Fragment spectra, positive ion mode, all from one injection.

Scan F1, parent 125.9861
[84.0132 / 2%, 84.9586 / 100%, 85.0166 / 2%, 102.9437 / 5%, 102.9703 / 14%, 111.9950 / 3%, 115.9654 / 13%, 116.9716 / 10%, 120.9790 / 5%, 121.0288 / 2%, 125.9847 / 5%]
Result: Reads as inorganic or metal-containing ion. (p = 0.80). Retention time: 886 s.

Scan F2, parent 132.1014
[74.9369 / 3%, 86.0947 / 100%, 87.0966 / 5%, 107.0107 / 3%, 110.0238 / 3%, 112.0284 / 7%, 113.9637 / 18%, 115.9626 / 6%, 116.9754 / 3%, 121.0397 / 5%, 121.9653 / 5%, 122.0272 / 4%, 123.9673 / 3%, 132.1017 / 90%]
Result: Neutral losses: CH2O2 to 86.0947. Ion formula C6H14NO2+; adduct and structure open. Retention time: 888 s.

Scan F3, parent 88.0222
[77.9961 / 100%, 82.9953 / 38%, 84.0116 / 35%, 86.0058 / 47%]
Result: Ion formula C3H6NS+; adduct and structure open. A better scan would help confirm this. Retention time: 890 s.

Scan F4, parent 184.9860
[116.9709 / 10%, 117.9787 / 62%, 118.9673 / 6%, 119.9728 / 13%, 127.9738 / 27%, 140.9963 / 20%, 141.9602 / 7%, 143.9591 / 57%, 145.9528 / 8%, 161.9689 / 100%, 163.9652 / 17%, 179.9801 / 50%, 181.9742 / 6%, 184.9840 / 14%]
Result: Reads as inorganic or metal-containing ion. (p = 0.80). Retention time: 884 s.

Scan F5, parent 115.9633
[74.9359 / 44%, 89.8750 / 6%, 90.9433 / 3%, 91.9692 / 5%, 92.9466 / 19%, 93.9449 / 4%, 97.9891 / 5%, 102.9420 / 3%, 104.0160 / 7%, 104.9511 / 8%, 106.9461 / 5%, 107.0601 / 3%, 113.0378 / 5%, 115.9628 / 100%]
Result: Reads as inorganic or metal-containing ion. A better scan would help confirm this. (p = 0.75). Retention time: 884 s.

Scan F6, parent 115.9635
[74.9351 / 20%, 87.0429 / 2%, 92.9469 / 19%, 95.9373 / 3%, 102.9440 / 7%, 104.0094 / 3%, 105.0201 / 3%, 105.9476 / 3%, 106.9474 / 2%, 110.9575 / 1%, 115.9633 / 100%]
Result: Reads as inorganic or metal-containing ion. (p = 0.80). Retention time: 882 s.

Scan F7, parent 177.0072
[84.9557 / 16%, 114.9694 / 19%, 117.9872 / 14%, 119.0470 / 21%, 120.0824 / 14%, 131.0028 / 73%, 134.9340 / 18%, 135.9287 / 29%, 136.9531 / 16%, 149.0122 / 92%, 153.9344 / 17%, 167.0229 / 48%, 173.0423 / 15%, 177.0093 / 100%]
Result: Reads as metal adduct ion. A better scan would help confirm this. (p = 0.95). Retention time: 887 s.

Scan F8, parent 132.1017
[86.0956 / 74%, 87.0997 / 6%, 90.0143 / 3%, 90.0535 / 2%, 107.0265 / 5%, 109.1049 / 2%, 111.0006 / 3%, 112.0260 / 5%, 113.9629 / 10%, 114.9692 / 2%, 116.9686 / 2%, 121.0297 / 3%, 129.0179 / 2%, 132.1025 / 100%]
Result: Neutral losses: CH2O2 to 86.0956. [M+H]+ of C6H13NO2; a weak lead is Leucine, CC(C)CC(N)C(=O)O or something close to it. A better scan would help confirm this. (p = 0.60). Retention time: 891 s.
Chance of each structure for C6H13NO2 [M+H]+: Leucine, CC(C)CC(N)C(=O)O (0.60) | Isoleucine, CCC(C)C(N)C(=O)O (0.05) | other (0.35)

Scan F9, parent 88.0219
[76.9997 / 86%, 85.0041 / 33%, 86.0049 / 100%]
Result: Ion formula C3H6NS+; adduct and structure open. A better scan would help confirm this. Retention time: 887 s.

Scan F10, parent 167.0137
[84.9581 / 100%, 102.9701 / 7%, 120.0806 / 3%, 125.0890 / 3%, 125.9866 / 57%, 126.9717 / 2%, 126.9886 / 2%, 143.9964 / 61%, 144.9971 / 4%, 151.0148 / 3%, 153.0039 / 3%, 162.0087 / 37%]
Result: Reads as inorganic or metal-containing ion. (p = 0.80). Retention time: 886 s.

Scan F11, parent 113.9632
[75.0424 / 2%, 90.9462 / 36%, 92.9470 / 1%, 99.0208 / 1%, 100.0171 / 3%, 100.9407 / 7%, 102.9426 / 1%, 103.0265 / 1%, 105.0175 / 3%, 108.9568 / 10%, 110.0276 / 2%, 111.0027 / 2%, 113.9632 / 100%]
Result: Reads as inorganic or metal-containing ion. A better scan would help confirm this. (p = 0.66). Retention time: 890 s.

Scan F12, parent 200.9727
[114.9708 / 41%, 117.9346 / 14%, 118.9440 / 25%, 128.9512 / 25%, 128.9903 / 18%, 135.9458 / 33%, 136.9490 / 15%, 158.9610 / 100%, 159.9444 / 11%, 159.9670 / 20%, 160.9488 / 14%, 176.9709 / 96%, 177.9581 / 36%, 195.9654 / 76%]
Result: Reads as inorganic or metal-containing ion. (p = 0.80). Retention time: 889 s.

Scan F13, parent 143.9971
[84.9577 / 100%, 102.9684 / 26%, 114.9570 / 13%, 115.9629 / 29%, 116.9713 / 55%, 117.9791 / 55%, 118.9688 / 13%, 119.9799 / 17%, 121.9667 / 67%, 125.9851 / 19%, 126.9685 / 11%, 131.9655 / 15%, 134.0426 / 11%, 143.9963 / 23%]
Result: Reads as inorganic or metal-containing ion. (p = 0.80). Retention time: 885 s.

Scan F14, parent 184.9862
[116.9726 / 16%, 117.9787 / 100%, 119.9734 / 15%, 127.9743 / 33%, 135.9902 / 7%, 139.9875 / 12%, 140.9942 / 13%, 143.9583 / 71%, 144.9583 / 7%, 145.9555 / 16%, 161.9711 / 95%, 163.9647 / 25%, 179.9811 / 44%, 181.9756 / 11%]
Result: Reads as inorganic or metal-containing ion. (p = 0.80). Retention time: 883 s.

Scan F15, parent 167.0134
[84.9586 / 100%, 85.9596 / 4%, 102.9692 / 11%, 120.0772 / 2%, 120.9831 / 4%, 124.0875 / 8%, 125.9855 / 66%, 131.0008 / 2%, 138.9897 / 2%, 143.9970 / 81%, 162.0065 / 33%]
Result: Reads as inorganic or metal-containing ion. (p = 0.80). Retention time: 887 s.

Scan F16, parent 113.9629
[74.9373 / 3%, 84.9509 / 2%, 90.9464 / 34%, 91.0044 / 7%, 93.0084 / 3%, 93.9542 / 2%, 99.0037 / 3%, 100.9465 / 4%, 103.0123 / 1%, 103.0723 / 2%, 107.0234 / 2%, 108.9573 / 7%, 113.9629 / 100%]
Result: Reads as inorganic or metal-containing ion. (p = 0.80). Retention time: 889 s.

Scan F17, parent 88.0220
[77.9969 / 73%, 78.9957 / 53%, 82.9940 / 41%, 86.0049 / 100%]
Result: Ion formula C3H6NS+; adduct and structure open. A better scan would help confirm this. Retention time: 885 s.

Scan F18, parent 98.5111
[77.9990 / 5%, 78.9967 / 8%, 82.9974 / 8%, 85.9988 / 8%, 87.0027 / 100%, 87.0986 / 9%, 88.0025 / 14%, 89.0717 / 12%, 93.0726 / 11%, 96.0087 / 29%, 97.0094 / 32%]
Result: Formula: undetermined. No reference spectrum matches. Retention time: 889 s.

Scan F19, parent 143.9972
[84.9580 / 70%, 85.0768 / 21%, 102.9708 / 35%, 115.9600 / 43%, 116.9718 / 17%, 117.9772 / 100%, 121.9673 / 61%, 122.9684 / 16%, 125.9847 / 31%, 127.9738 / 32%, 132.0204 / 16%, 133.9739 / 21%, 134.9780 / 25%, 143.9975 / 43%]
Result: Reads as inorganic or metal-containing ion. (p = 0.80). Retention time: 886 s.

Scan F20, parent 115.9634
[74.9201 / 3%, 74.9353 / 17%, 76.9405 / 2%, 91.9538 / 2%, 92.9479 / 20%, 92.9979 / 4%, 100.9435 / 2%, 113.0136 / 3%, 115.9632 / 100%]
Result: Reads as inorganic or metal-containing ion. A better scan would help confirm this. (p = 0.76). Retention time: 883 s.

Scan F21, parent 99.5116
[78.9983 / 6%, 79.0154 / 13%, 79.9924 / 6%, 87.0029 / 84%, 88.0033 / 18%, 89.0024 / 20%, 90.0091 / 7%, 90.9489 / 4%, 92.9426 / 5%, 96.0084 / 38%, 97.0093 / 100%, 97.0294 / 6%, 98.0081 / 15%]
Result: Formula: undetermined. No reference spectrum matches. Retention time: 885 s.

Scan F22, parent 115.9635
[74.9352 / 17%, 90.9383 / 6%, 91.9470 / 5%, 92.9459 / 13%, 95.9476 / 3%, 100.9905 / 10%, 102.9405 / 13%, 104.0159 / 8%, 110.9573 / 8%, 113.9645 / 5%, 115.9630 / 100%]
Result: Reads as inorganic or metal-containing ion. (p = 0.80). Retention time: 886 s.

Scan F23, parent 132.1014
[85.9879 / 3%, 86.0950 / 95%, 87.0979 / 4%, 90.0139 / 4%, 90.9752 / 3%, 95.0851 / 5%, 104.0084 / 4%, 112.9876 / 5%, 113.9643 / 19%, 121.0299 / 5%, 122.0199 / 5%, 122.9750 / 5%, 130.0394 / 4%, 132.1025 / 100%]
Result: Neutral losses: CH2O2 to 86.0950. Ion formula C6H14NO2+; adduct and structure open. A better scan would help confirm this. Retention time: 889 s.

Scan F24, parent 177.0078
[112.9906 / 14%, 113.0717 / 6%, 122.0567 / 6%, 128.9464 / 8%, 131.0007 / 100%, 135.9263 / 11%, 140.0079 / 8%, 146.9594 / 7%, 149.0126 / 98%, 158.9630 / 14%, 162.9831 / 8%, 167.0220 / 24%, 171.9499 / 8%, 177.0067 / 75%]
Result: Reads as metal adduct ion. A better scan would help confirm this. (p = 0.95). Retention time: 888 s.

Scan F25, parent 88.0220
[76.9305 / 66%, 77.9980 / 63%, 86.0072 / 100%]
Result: Ion formula C3H6NS+; adduct and structure open. A better scan would help confirm this. Retention time: 886 s.

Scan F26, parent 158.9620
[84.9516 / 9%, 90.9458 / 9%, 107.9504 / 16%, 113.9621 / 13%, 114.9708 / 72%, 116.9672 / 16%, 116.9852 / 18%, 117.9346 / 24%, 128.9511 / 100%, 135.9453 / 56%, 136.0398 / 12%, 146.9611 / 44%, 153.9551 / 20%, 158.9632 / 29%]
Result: Reads as inorganic or metal-containing ion. (p = 0.80). Retention time: 889 s.

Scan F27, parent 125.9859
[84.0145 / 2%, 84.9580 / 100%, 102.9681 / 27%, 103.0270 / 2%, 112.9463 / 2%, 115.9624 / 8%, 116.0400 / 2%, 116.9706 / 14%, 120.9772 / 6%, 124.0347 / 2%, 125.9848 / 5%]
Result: Reads as inorganic or metal-containing ion. (p = 0.80). Retention time: 887 s.

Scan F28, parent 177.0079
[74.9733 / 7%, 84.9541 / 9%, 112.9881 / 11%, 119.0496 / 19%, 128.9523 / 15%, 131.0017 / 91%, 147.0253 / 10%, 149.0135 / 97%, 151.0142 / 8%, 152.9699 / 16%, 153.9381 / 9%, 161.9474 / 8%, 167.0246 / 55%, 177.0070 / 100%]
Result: Reads as metal adduct ion. A better scan would help confirm this. (p = 0.95). Retention time: 889 s.

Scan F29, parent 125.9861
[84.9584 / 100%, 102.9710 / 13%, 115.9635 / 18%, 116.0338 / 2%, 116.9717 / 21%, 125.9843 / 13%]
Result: Reads as inorganic or metal-containing ion. (p = 0.80). Retention time: 885 s.

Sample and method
Species: Mus musculus
Acquired on: maXis
Preparation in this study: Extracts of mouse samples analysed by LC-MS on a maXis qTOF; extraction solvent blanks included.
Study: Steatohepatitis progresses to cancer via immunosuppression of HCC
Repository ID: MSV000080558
